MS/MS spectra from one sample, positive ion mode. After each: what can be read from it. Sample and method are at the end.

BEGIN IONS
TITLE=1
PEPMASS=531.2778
130.063 6
138.054 7
179.069 4
199.085 5
223.115 5
229.153 10
247.128 6
251.133 7 C8H19N4O5+
321.141 19
326.211 5
348.187 22
388.218 7
389.220 5
418.197 9
434.223 27 C20H33N3NaO6+ loss of C5H7NO
435.225 7
445.212 8
531.276 100 C25H40N4NaO7+ (precursor)
END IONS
Likely formula C25H40N4O7 ([M+Na]+, ion C25H40N4NaO7+). This scan alone may not settle the call. tR 278 s.

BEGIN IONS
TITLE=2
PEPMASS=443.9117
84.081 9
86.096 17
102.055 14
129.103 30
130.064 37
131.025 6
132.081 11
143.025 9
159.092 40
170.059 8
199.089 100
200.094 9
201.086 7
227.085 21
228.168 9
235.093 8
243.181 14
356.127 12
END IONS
Fragments with one fitting formula: 102.055 C4H8NO2+, 86.096 C5H12N+, 84.081 C5H10N+. tR 273 s.

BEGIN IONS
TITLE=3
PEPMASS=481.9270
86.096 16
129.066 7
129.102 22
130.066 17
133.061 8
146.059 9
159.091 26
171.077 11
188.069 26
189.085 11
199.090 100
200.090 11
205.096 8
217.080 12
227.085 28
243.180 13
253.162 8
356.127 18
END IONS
Fragments with one fitting formula: 86.096 C5H12N+. tR 259 s.

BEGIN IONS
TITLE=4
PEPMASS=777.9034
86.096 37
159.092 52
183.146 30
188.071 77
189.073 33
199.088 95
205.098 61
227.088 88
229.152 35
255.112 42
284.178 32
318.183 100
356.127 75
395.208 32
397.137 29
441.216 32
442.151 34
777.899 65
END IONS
Fragments with one fitting formula: 86.096 C5H12N+. tR 264 s.

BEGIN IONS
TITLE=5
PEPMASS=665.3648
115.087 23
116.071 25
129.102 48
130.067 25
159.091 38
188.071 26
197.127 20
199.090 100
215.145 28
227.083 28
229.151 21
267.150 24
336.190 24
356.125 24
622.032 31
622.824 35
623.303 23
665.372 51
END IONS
Fragments with one fitting formula: 116.071 C5H10NO2+, 115.087 C5H11N2O+. tR 275 s.

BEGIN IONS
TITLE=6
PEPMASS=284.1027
140.049 16 C10H6N+ loss of C5H8N2O3
167.061 100 C11H7N2+ loss of C4H7NO3
168.062 17
185.071 76 C11H9N2O+ loss of C4H5NO2
186.073 12
195.057 9 C12H7N2O+ loss of C3H7NO2
213.066 21 C12H9N2O2+ loss of C3H5NO
214.068 4
238.097 24 C14H12N3O+ loss of CH2O2
239.098 5
END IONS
Tentatively 2-(9H-pyrido[3,4-b]indole-3-carbonylamino)propanoic acid, CC(NC(=O)c1cc2c(cn1)[nH]c1ccccc12)C(=O)O (C15H13N3O3, [M+H]+). Likely class: Indoles and derivatives. tR 296 s.
Structure candidates for C15H13N3O3 [M+H]+, most likely first: 2-(9H-pyrido[3,4-b]indole-3-carbonylamino)propanoic acid, CC(NC(=O)c1cc2c(cn1)[nH]c1ccccc12)C(=O)O (0.51) | CC(NC(=O)c1nccc2c1[nH]c1ccccc12)C(=O)O (in silico) (0.08) | none of these (0.41)

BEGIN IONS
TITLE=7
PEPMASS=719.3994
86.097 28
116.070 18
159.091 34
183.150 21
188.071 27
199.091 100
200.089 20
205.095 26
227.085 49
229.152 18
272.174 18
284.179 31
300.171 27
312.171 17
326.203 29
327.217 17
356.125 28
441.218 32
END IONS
Fragments with one fitting formula: 116.070 C5H10NO2+, 86.097 C5H12N+. tR 284 s.

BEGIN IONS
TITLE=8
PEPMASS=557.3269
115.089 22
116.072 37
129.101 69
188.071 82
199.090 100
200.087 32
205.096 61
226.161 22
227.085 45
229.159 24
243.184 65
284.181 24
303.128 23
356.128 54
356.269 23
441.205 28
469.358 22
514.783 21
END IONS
Fragments with one fitting formula: 116.072 C5H10NO2+. tR 299 s.

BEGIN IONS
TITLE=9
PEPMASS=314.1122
140.050 8 C10H6N+ loss of C6H10N2O4
167.060 100 C11H7N2+ loss of C5H9NO4
168.063 12
185.071 89 C11H9N2O+ loss of C5H7NO3
186.073 10
195.055 13 C12H7N2O+ loss of C4H9NO3
213.065 28 C12H9N2O2+ loss of C4H7NO2
214.068 5
250.095 18
251.099 4
268.107 15 C15H14N3O2+ loss of CH2O2
296.099 4
314.114 4 C16H16N3O4+ (precursor)
END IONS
Tentatively CC(O)C(NC(=O)c1cc2c(cn1)[nH]c1ccccc12)C(=O)O (C16H15N3O4, [M+H]+). tR 277 s.
Structure candidates for C16H15N3O4 [M+H]+, most likely first: CC(O)C(NC(=O)c1cc2c(cn1)[nH]c1ccccc12)C(=O)O (0.61) | CC(O)C(NC(=O)c1nccc2c1[nH]c1ccccc12)C(=O)O (in silico) (0.04) | none of these (0.35)

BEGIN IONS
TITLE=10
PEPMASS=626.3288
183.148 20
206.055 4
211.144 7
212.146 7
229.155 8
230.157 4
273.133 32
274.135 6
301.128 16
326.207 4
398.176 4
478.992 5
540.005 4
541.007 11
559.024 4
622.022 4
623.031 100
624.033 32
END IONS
Likely formula C31H43N7O7 ([M+H]+, ion C31H44N7O7+). Much of the strong signal is not assigned to this ion. tR 284 s.

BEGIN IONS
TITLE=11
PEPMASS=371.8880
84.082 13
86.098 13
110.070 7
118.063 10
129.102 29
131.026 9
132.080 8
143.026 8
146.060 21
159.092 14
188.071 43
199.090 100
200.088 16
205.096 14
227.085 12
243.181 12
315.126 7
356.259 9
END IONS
Fragments with one fitting formula: 86.098 C5H12N+, 84.082 C5H10N+. tR 297 s.

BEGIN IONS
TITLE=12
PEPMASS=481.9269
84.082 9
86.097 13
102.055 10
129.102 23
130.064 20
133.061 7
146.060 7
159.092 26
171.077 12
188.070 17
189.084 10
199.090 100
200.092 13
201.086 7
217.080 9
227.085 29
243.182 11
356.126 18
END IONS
Fragments with one fitting formula: 102.055 C4H8NO2+, 86.097 C5H12N+, 84.082 C5H10N+. tR 260 s.

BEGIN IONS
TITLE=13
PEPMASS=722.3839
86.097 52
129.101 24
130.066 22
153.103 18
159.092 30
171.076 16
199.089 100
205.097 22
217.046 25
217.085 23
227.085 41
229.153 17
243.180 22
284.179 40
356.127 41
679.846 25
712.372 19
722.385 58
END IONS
Fragments with one fitting formula: 86.097 C5H12N+. tR 261 s.

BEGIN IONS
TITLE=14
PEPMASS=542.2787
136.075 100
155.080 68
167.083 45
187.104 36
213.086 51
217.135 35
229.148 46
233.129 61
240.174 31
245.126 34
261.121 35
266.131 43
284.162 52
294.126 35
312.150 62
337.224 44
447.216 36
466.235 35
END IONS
No confident match or formula. tR 282 s.

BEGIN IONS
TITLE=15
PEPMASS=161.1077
90.041 9
91.055 9 C7H7+ loss of C3H6N2
115.053 50 C9H7+ loss of CH6N2
116.057 18
117.057 18
117.068 13 C9H9+ loss of CH4N2
118.064 29 C8H8N+ loss of C2H5N
127.056 28
128.051 12
129.053 10
130.065 18 C9H8N+ loss of CH5N
142.065 12
143.017 9
143.073 75
144.081 100 C10H10N+ loss of NH3
144.107 9
145.084 16
155.061 24
END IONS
Tentatively Tryptamine, NCCc1c[nH]c2ccccc12 (C10H12N2, [M+H]+). Likely class: Indoles and derivatives. tR 292 s.
Structure candidates for C10H12N2 [M+H]+, most likely first: Tryptamine, NCCc1c[nH]c2ccccc12 (0.59) | none of these (0.41)

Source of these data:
Source given for the study: environmental samples
MS platform: maXis
Study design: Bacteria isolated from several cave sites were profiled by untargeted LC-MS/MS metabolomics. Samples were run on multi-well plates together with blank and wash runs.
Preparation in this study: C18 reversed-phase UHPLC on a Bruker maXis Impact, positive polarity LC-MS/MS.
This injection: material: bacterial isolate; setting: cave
Project: Cave Bacteria Metabolic Profiling
Tags: Cave Bacteria
